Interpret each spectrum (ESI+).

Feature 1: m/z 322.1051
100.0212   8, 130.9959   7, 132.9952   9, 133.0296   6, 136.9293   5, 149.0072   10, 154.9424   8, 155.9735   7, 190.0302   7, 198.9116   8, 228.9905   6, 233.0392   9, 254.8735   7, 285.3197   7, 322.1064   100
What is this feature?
Ion formula C17H17NNaO4+; adduct and structure open. Another ion of the same compound would help confirm this. Elutes at 5.5 min.

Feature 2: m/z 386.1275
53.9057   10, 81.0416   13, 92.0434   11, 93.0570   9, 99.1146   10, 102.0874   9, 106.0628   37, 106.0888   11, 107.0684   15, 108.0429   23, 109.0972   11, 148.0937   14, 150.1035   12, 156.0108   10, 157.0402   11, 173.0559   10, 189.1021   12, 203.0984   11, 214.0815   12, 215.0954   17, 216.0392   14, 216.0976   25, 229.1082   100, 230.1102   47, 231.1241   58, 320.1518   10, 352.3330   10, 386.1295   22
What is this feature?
C18H20N5O3S+; most likely C18H19N5O3S as [M+H]+. No structure assigned. Elutes at 5.8 min.
Peak assignments: 150.1035 C8H12N3+ | 156.0108 C6H6NO2S+ | 189.1021 C11H13N2O+ | 215.0954 C8H15N4OS+ | 216.0392 C10H6N3O3+ | 229.1082 C12H13N4O+ | 231.1241 C12H15N4O+ | 320.1518 C18H18N5O+ (loss of H2O2S) | 386.1295 C18H20N5O3S+ (precursor)

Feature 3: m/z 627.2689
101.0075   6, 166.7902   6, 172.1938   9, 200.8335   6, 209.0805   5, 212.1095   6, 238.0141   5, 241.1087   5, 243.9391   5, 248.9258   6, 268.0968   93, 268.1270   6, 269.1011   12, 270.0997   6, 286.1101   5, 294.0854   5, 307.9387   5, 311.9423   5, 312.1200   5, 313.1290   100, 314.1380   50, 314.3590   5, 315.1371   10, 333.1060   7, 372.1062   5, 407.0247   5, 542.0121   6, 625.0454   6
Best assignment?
Likely Coumarin 314, CCOC(=O)c1cc2cc3c4c(c2oc1=O)CCCN4CCC3 (C18H19NO4, [2M+H]+). Another ion of the same compound would help confirm this. Elutes at 5.9 min.
Peak assignments: 209.0805 C11H13O4+ | 241.1087 C12H17O5+ | 268.0968 C16H14NO3+ | 313.1290 C15H21O7+ | 314.1380 C18H20NO4+ | 315.1371 C22H19O2+ | 333.1060 C16H17N2O6+ | 372.1062 C19H18NO7+

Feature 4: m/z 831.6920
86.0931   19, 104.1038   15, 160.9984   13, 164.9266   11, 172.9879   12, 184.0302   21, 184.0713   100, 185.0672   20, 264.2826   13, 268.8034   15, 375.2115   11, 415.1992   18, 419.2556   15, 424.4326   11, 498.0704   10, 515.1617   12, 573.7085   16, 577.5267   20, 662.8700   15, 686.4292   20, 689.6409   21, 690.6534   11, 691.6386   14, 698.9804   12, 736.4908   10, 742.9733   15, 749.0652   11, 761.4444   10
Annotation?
Best ion formula, uncertain: C47H96N2O7P+. Elutes at 7.1 min.

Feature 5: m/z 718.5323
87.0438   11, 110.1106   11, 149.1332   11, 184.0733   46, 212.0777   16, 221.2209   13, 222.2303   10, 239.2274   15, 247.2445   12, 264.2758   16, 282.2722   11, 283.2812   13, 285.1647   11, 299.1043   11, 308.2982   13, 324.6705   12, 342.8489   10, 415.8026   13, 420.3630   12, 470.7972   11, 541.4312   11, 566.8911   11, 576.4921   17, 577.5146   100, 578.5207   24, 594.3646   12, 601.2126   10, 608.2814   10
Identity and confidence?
Best ion formula, uncertain: C39H77NO8P+. This scan alone may not settle the call. Elutes at 7.5 min.

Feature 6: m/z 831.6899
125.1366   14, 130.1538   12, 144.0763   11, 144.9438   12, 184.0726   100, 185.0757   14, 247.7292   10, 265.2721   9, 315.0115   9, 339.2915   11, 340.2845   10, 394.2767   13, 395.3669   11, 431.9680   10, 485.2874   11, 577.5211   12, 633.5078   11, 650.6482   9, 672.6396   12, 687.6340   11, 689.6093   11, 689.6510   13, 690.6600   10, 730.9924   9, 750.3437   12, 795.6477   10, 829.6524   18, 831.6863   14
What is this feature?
Best ion formula, uncertain: C47H96N2O7P+. Elutes at 7.5 min.
Peak assignments: 184.0726 C5H15NO4P+ | 340.2845 C20H38NO3+ | 395.3669 C29H47+ | 577.5211 C37H69O4+ | 650.6482 C42H84NO3+ | 672.6396 C41H87NO3P+ | 831.6863 C47H96N2O7P+ (precursor)

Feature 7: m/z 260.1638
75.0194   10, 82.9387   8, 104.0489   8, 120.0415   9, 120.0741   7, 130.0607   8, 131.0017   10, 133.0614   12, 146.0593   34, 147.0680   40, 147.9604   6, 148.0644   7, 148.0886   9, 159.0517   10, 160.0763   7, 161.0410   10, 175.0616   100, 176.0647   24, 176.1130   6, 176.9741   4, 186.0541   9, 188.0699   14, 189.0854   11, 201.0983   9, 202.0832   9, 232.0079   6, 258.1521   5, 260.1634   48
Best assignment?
[M+H]+ of C16H21NO2; a weak lead is 2-heptyl-3-hydroxy-4(1H)-Quinolone, CCCCCCCc1nc2ccccc2c(O)c1O or something close to it. Likely class: Quinolines and derivatives. Elutes at 7.7 min.
Peak assignments: 104.0489 C7H6N+ | 146.0593 C9H8NO+ | 160.0763 C10H10NO+ | 188.0699 C11H10NO2+ (loss of C5H12) | 260.1634 C16H22NO2+ (precursor)
Structure candidates for C16H21NO2 [M+H]+, most likely first: 31% 2-heptyl-3-hydroxy-4(1H)-Quinolone, CCCCCCCc1nc2ccccc2c(O)c1O | 69% other

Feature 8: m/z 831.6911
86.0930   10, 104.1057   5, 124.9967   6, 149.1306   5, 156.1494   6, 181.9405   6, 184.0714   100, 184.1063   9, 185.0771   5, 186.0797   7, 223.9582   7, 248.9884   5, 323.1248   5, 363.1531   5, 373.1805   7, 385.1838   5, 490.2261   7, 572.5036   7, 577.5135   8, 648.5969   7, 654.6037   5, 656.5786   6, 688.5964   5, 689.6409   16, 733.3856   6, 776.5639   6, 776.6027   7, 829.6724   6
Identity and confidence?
Best ion formula, uncertain: C47H96N2O7P+. Elutes at 8.1 min.

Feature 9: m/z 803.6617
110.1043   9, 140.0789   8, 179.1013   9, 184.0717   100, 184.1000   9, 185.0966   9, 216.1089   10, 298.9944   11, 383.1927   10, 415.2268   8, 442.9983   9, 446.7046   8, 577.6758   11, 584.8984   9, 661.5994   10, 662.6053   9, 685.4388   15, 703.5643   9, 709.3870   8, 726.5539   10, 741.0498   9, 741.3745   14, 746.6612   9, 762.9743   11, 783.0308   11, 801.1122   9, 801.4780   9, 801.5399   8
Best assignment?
Best ion formula, uncertain: C45H92N2O7P+. Elutes at 8.1 min.
Peak assignments: 179.1013 C6H15N2O4+ | 185.0966 C13H13O+ | 703.5643 C40H80O7P+

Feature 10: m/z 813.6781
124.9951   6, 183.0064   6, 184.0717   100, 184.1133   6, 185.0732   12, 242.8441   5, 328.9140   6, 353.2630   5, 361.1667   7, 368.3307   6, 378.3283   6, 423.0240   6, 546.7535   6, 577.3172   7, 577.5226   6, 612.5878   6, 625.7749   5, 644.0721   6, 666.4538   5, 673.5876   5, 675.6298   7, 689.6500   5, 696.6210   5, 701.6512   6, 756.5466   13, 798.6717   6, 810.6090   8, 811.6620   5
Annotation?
Best ion formula, uncertain: C47H94N2O6P+. This scan alone may not settle the call. Elutes at 8.4 min.

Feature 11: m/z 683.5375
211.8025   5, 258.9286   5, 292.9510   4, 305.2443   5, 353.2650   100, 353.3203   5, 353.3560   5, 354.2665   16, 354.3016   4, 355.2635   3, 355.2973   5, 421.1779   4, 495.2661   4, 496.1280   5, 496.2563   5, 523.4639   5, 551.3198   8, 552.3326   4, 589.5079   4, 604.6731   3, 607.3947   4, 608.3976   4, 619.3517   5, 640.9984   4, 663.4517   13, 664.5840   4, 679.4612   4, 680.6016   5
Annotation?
Best ion formula, uncertain: C38H76NaO8+. This scan alone may not settle the call. Elutes at 8.4 min.
Peak assignments: 305.2443 C18H34NaO2+ | 353.2650 C19H38NaO4+

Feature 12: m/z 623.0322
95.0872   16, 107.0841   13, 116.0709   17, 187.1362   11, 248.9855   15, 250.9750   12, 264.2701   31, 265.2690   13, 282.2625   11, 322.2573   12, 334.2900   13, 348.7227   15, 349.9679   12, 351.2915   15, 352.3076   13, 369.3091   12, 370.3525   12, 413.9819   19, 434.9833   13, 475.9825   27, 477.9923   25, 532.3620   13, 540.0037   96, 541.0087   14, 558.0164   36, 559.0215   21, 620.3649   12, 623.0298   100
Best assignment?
Small ions: 116.0709 C5H10NO2+. Elutes at 9.0 min.

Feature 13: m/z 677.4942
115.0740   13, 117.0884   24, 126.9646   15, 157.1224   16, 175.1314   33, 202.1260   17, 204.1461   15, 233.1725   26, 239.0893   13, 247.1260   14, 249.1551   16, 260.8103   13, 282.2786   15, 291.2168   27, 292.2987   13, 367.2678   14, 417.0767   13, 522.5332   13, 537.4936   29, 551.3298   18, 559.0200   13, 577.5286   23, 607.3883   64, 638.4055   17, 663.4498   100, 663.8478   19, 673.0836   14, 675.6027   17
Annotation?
Best ion formula, uncertain: C36H71NO8P+. What was isolated is the M+1 isotope of that ion. Elutes at 9.1 min.

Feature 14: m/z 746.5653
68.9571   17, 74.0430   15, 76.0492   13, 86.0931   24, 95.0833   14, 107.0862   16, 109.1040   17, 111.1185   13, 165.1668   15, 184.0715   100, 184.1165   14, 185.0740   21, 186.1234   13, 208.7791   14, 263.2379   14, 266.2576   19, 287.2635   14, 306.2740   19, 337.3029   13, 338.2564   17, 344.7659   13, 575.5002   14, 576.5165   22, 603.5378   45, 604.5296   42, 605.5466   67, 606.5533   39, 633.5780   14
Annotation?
Best ion formula, uncertain: C41H81NO8P+. Elutes at 9.2 min.

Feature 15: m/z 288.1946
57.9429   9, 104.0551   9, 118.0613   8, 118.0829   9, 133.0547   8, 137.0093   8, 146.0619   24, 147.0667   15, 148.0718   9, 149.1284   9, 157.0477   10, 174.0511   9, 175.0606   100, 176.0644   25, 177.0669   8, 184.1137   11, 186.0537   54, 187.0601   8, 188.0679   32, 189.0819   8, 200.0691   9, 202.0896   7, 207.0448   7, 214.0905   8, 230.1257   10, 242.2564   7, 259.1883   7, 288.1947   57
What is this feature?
Best ion formula, uncertain: C18H26NO2+. Much of the strong signal is not assigned to this ion. Elutes at 9.4 min.

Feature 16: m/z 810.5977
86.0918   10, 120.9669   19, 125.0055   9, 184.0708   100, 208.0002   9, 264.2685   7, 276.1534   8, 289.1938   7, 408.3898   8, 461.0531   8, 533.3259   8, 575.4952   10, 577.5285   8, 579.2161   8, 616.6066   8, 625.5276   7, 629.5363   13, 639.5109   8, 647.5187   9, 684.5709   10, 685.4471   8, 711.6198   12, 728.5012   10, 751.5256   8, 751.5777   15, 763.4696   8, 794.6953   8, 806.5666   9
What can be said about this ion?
Best ion formula, uncertain: C46H85NO8P+. Elutes at 9.4 min.

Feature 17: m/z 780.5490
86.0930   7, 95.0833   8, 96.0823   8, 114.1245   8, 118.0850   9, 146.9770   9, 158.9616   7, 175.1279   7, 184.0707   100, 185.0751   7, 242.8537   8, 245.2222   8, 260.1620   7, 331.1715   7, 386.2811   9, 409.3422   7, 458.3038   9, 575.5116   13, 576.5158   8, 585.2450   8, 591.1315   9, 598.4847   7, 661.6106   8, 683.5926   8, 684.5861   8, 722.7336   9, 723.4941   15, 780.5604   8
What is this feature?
Best ion formula, uncertain: C44H79NO8P+. Elutes at 9.5 min.

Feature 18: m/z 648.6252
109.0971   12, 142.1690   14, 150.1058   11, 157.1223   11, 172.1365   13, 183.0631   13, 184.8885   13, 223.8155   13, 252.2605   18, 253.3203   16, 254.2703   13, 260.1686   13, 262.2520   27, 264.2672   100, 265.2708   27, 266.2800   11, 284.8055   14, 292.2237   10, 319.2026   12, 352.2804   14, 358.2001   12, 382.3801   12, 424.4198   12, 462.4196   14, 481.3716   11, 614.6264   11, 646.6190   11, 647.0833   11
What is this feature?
Ion formula C42H82NO3+; adduct and structure open. This scan alone may not settle the call. Much of the strong signal is not assigned to this ion. Elutes at 9.8 min.

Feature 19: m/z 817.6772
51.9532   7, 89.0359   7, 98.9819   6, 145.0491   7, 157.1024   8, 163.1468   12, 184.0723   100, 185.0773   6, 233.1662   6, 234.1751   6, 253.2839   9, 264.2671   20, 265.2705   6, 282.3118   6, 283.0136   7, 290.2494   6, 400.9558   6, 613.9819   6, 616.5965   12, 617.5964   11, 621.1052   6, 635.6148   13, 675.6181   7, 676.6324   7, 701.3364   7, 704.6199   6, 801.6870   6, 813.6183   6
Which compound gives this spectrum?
Tentatively the lipid PC O-38:2 (C46H90NO7P, [M+NH4]+). Elutes at 10.1 min.
Peak assignments: 89.0359 C2H5N2O2+ | 145.0491 C6H9O4+ | 157.1024 C12H13+ | 163.1468 C12H19+ | 184.0723 C5H15NO4P+ | 264.2671 C18H34N+ | 290.2494 C19H32NO+ | 635.6148 C45H79O+ | 676.6324 C40H87NO4P+

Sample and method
Mass spectrometer: maXis
Preparation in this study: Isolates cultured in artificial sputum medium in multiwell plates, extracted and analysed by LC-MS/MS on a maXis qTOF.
Run type: pooled QC
Data set: CF Strains ASM Media
